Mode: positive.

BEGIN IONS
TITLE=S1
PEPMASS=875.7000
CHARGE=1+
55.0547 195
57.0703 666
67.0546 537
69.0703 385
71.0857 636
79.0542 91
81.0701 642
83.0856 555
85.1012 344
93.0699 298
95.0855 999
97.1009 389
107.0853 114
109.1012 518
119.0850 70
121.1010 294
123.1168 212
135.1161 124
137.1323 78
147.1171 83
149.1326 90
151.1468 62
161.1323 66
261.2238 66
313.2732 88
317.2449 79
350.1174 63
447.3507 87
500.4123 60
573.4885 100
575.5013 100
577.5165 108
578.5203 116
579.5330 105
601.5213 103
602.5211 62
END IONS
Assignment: Small ions: 161.1323 C12H17+, 149.1326 C11H17+, 147.1171 C11H15+, 137.1323 C10H17+, 135.1161 C10H15+, 123.1168 C9H15+, 121.1010 C9H13+, 119.0850 C9H11+, 109.1012 C8H13+, 107.0853 C8H11+, 97.1009 C7H13+, 95.0855 C7H11+, 93.0699 C7H9+, 85.1012 C6H13+, 83.0856 C6H11+, 81.0701 C6H9+, 79.0542 C6H7+, 71.0857 C5H11+, 69.0703 C5H9+, 67.0546 C5H7+, 57.0703 C4H9+, 55.0547 C4H7+. tR 9.8 min.

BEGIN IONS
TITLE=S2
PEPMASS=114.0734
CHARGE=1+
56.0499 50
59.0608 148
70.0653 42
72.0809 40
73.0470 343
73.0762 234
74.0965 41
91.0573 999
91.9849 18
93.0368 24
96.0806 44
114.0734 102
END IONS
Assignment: Not annotated. tR 9.9 min.

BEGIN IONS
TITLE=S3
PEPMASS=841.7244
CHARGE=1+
55.0545 119 C4H7+
57.0703 932 C4H9+
67.0546 446 C5H7+
69.0702 589 C5H9+
70.9684 65
71.0857 834 C5H11+
81.0700 858 C6H9+
83.0854 608 C6H11+
85.1012 518 C6H13+
93.0699 78 C7H9+
95.0854 999 C7H11+
97.1012 369 C7H13+
109.1010 588 C8H13+
111.1170 104 C8H15+
123.1163 274 C9H15+
135.1167 81 C10H15+
144.9476 67
537.4799 89
558.9601 84
563.4937 101
585.4830 103 C36H66NaO4+
841.7202 323 C52H98NaO6+ (precursor)
END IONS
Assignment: Tentative composition C52H98NaO6+. tR 9.9 min.

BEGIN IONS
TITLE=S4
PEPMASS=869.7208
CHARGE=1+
55.0547 80 C4H7+
57.0703 370 C4H9+
67.0545 162 C5H7+
69.0702 145 C5H9+
71.0857 331 C5H11+
79.0543 34
81.0700 304 C6H9+
83.0856 179 C6H11+
85.1012 205 C6H13+
93.0698 35
95.0855 383 C7H11+
97.1011 91 C7H13+
99.0803 36
105.0699 21
107.0853 28
109.1010 191 C8H13+
110.1046 19
119.0856 19
121.1010 57 C9H13+
123.1167 82 C9H15+
131.0852 22
135.1170 58 C10H15+
137.1327 23
139.1120 17
147.1163 60 C11H15+
149.1326 25
293.2080 98 C16H30NaO3+
313.2692 21
319.2239 999 C18H32NaO3+
320.2274 68
359.2557 24
551.5026 86
577.5146 20
613.4789 143 C37H66NaO5+
614.4839 27
869.7220 123 C53H98NaO7+ (precursor)
END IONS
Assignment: Tentative composition C53H98NaO7+. tR 9.9 min.

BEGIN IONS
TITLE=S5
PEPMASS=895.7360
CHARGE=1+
55.0546 143 C4H7+
57.0703 318 C4H9+
67.0546 273 C5H7+
69.0702 277 C5H9+
71.0857 320 C5H11+
79.0543 36
81.0700 371 C6H9+
83.0857 256 C6H11+
85.1014 120 C6H13+
91.0543 32
93.0698 122 C7H9+
95.0855 434 C7H11+
97.1009 173 C7H13+
99.0805 103 C6H11O+
105.0696 28
107.0853 102 C8H11+
109.1011 257 C8H13+
111.1168 36
119.0855 33
121.1007 156 C9H13+
123.1171 43 C9H15+
135.1164 147 C10H15+
147.1170 86 C11H15+
149.1324 36
169.0365 31
293.2094 31
319.2242 999 C18H32NaO3+
320.2284 103
359.2558 28
387.4395 27
577.5184 31
613.4841 105 C39H65O5+
617.0403 27
639.4956 86 C39H68NaO5+
862.7891 27
895.7414 40 C55H100NaO7+ (precursor)
END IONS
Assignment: Tentative composition C55H100NaO7+. tR 10.0 min.

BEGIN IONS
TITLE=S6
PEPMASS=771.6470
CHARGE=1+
55.0547 163 C4H7+
57.0703 764 C4H9+
67.0545 326 C5H7+
69.0702 403 C5H9+
71.0858 776 C5H11+
79.0543 59 C6H7+
81.0700 757 C6H9+
83.0856 407 C6H11+
85.0648 46 C5H9O+
85.1012 500 C6H13+
93.0699 112 C7H9+
95.0854 999 C7H11+
97.1011 300 C7H13+
107.0854 75 C8H11+
109.1011 433 C8H13+
111.1166 105 C8H15+
121.1010 191 C9H13+
123.1167 168 C9H15+
135.1167 145 C10H15+
137.1323 130 C10H17+
149.1325 62 C11H17+
151.1474 43 C11H19+
155.1429 214 C10H19O+
239.2367 41 C16H31O+
265.2511 41
467.4095 267
468.4104 48
489.3908 282
490.3971 51
493.4247 210
494.4275 47
515.4070 212 C31H56NaO4+
543.4389 49 C33H60NaO4+
577.5186 104
599.4994 105 C37H68NaO4+
771.6469 728 C47H88NaO6+ (precursor)
END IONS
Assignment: C47H88NaO6+; most likely C47H88O6 as [M+Na]+. No structure assigned. Class: Glycerolipids. Confidence 0.78. tR 10.0 min.

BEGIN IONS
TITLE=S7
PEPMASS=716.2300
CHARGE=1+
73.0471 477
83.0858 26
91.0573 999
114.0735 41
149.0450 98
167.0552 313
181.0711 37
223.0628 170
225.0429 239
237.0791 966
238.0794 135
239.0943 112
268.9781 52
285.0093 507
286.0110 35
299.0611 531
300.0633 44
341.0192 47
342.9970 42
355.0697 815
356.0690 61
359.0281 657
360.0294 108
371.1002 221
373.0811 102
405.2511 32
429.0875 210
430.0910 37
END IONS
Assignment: Reads as siloxane background ion. Confidence 0.95. tR 10.0 min.

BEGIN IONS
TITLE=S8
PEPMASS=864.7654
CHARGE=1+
55.0547 53 C4H7+
57.0703 808 C4H9+
67.0545 388 C5H7+
69.0701 314 C5H9+
71.0857 989 C5H11+
79.0543 100 C6H7+
81.0700 839 C6H9+
83.0856 391 C6H11+
85.1012 480 C6H13+
88.0754 43 C4H10NO+
91.0538 40
93.0698 108 C7H9+
95.0854 999 C7H11+
97.1011 266 C7H13+
99.0804 381 C6H11O+
107.0856 53 C8H11+
109.1010 460 C8H13+
111.1167 102 C8H15+
119.0854 40
121.1009 190 C9H13+
123.1166 262 C9H15+
133.1005 45 C10H13+
135.1173 165 C10H15+
137.1320 109 C10H17+
147.1168 345 C11H15+
163.1480 125 C12H19+
165.1276 130 C11H17O+
239.2365 115 C16H31O+
243.2116 85 C18H27+
261.2208 103 C18H29O+
279.2307 267 C18H31O2+
551.5028 890 C35H67O4+
552.5008 165 C34H66NO4+
563.4682 93 C35H63O5+
591.4986 486 C37H67O5+
592.5018 87
END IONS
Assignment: Tentative composition C53H102NO7+. Another ion of the same compound would help confirm this. Confidence 0.64. tR 10.1 min.

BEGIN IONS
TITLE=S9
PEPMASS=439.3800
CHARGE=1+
52.9901 54
57.0703 999 C4H9+
64.0768 56
67.0545 148 C5H7+
69.0702 95 C5H9+
71.0857 344 C5H11+
81.0699 151 C6H9+
83.0857 115 C6H11+
85.1012 266 C6H13+
95.0855 290 C7H11+
97.1006 74 C7H13+
109.1012 269 C8H13+
127.1115 398 C8H15O+
295.9036 77
439.3744 435 C27H51O4+ (precursor)
END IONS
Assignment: Tentative composition C27H51O4+. tR 10.2 min.

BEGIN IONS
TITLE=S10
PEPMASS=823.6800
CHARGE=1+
55.0547 223 C4H7+
57.0703 576 C4H9+
67.0545 588 C5H7+
69.0701 429 C5H9+
71.0857 428 C5H11+
79.0543 166 C6H7+
81.0700 899 C6H9+
83.0856 394 C6H11+
85.0651 35
85.1015 215 C6H13+
91.0544 50 C7H7+
93.0699 287 C7H9+
95.0855 999 C7H11+
96.0887 41
97.1011 304 C7H13+
107.0853 194 C8H11+
109.1011 545 C8H13+
111.0802 31
111.1165 103 C8H15+
121.1012 263 C9H13+
123.1166 243 C9H15+
135.1168 234 C10H15+
137.1320 93 C10H17+
149.1325 56 C11H17+
151.1487 39
153.1266 33
183.1747 120 C12H23O+
265.2534 47 C18H33O+
519.4416 56 C33H59O4+
521.4564 104
522.4586 45
523.4688 66
541.4186 116
543.4356 172 C33H60NaO4+
575.5072 34
823.6790 325 C51H92NaO6+ (precursor)
END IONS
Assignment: Tentative composition C51H92NaO6+. tR 10.3 min.

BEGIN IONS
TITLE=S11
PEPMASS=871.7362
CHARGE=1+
55.0547 258 C4H7+
57.0703 932 C4H9+
67.0545 540 C5H7+
69.0702 679 C5H9+
71.0857 706 C5H11+
79.0543 69 C6H7+
81.0699 763 C6H9+
83.0855 528 C6H11+
85.1013 519 C6H13+
91.0544 72 C7H7+
93.0700 123 C7H9+
95.0855 999 C7H11+
96.0892 72
97.0655 56 C6H9O+
97.1011 388 C7H13+
107.0855 73 C8H11+
109.1012 723 C8H13+
111.1166 109 C8H15+
121.1008 93 C9H13+
123.1168 282 C9H15+
133.1010 68 C10H13+
135.1162 58 C10H15+
147.1169 67 C11H15+
190.8085 50
239.2378 85 C16H31O+
245.9248 59
313.2733 86 C19H37O3+
319.2248 181
320.2281 117
321.2399 894 C18H34NaO3+
322.2399 73
349.2707 57 C20H38NaO3+
431.1843 56
466.8381 59
615.4969 303 C37H68NaO5+
871.7333 244 C53H100NaO7+ (precursor)
END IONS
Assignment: Tentative composition C53H100NaO7+. tR 10.4 min.

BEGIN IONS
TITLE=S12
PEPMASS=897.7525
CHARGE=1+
55.0546 221 C4H7+
57.0703 642 C4H9+
67.0545 529 C5H7+
69.0702 659 C5H9+
71.0858 693 C5H11+
79.0543 93 C6H7+
81.0700 983 C6H9+
83.0855 675 C6H11+
85.1013 287 C6H13+
93.0701 114 C7H9+
95.0854 999 C7H11+
97.1010 496 C7H13+
99.0803 81 C6H11O+
104.9013 56
107.0854 136 C8H11+
109.1012 527 C8H13+
111.1168 233 C8H15+
119.0855 95 C9H11+
121.1010 292 C9H13+
123.1168 93 C9H15+
135.1168 279 C10H15+
260.7778 56
293.2069 61 C16H30NaO3+
313.2752 58 C19H37O3+
319.2246 734
320.2265 83
321.2398 886 C18H34NaO3+
615.4955 79
897.7424 99 C55H102NaO7+ (precursor)
END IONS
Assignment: Tentative composition C55H102NaO7+. tR 10.5 min.

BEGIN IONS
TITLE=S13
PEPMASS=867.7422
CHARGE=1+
55.0547 207 C4H7+
57.0703 828 C4H9+
67.0545 542 C5H7+
69.0702 608 C5H9+
71.0857 761 C5H11+
81.0699 794 C6H9+
83.0856 500 C6H11+
85.1011 420 C6H13+
90.9765 96
93.0698 107 C7H9+
95.0854 999 C7H11+
96.0889 67
97.1010 390 C7H13+
109.1012 541 C8H13+
110.1043 57
111.1168 52 C8H15+
121.1006 186 C9H13+
123.1165 340 C9H15+
133.1019 56 C10H13+
135.1166 92 C10H15+
137.1322 72 C10H17+
149.1328 63 C11H17+
239.2361 55 C16H31O+
281.0762 57
431.1650 57
551.5034 435
552.5056 196
563.5021 81
575.5006 249
577.5167 84
585.4918 72
593.5092 175 C35H70NaO5+
666.6370 60
767.2535 55
799.6769 65 C49H92NaO6+ (C5H8 lost)
817.3234 59
END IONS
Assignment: C54H100NaO6+; most likely C54H100O6 as [M+Na]+. No structure assigned. Class: Glycerolipids. Confidence 0.89. tR 10.5 min.

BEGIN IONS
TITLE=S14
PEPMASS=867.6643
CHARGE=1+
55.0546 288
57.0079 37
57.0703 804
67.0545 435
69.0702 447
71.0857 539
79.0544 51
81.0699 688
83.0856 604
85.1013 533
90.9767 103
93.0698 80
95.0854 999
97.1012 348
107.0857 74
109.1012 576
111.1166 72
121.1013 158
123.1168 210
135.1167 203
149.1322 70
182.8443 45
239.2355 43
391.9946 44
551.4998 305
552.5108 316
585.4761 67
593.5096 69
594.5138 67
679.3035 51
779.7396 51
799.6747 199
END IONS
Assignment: Small ions: 149.1322 C11H17+, 135.1167 C10H15+, 123.1168 C9H15+, 121.1013 C9H13+, 111.1166 C8H15+, 109.1012 C8H13+, 107.0857 C8H11+, 97.1012 C7H13+, 95.0854 C7H11+, 93.0698 C7H9+, 85.1013 C6H13+, 83.0856 C6H11+, 81.0699 C6H9+, 79.0544 C6H7+, 71.0857 C5H11+, 69.0702 C5H9+, 67.0545 C5H7+, 57.0703 C4H9+, 55.0546 C4H7+. tR 10.6 min.

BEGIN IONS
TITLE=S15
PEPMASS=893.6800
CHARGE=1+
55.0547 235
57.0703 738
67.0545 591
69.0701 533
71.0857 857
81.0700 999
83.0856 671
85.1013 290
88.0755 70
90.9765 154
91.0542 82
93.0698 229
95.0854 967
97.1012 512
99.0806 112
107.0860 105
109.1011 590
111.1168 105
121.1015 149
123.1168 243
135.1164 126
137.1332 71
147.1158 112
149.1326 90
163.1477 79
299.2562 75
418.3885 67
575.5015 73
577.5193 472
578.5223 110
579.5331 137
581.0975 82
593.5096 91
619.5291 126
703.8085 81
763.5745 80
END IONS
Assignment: Small ions: 163.1477 C12H19+, 149.1326 C11H17+, 137.1332 C10H17+, 135.1164 C10H15+, 123.1168 C9H15+, 121.1015 C9H13+, 111.1168 C8H15+, 109.1011 C8H13+, 107.0860 C8H11+, 99.0806 C6H11O+, 97.1012 C7H13+, 95.0854 C7H11+, 93.0698 C7H9+, 91.0542 C7H7+, 88.0755 C4H10NO+, 85.1013 C6H13+, 83.0856 C6H11+, 81.0700 C6H9+, 71.0857 C5H11+, 69.0701 C5H9+, 67.0545 C5H7+, 57.0703 C4H9+, 55.0547 C4H7+. tR 10.9 min.

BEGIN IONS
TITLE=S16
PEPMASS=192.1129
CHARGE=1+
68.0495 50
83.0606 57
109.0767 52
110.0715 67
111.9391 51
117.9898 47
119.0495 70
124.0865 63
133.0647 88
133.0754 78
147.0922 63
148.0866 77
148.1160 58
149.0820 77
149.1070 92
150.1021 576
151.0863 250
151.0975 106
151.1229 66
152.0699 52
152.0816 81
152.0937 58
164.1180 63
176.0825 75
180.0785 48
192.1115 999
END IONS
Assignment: Mass differences fit CO to 164.1180, C2H2O to 150.1021, HNCO to 149.1070, CH3NO to 147.0922. Formula candidates: C10H14N3O+ (score 0.64, explains 82%). The first would be C10H13N3O as [M+H]+. Assuming C10H14N3O+: main product ions: 176.0825 C9H10N3O+, 164.1180 C9H14N3+, 152.0816 C7H10N3O+, 151.0863 C8H11N2O+, 150.1021 C8H12N3+, 149.1070 C9H13N2+, 148.0866 C8H10N3+, 147.0922 C9H11N2+, 133.0754 C8H9N2+, 133.0647 C9H9O+, 124.0865 C6H10N3+, 119.0495 C8H7O+, 110.0715 C5H8N3+, 109.0767 C6H9N2+, 83.0606 C4H7N2+, 68.0495 C4H6N+. tR 11.1 min.

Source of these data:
Acquired on: Q Exactive
Run type: blank
Method: C18 RP-UHPLC positive, Q Exactive
Title: cheese cultures - Jan 2018
